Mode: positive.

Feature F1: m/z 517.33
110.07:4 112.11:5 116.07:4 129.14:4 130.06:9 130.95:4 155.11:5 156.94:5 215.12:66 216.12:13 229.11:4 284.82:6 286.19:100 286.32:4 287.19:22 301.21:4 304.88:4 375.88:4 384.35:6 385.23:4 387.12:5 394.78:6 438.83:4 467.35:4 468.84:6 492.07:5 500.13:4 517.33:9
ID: Tentative composition C30H41N6O2+. Confidence 0.58. RT = 208 s.
Possible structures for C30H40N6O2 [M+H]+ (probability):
0.31 O=C(Cc1c[nH]c2ccccc12)NCCCNCCCCNCCCNC(=O)Cc1c[nH]c2ccccc12
0.69 not listed

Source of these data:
Organism listed for the study: Bryozoan and Tunicates
Acquired on: maXis
Study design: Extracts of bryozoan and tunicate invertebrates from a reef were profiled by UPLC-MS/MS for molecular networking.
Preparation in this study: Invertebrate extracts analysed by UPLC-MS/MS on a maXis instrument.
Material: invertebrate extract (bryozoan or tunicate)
Method: UPLC-MS/MS, maXis
Title: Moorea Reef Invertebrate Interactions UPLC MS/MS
Tags: SILAC, Yeast
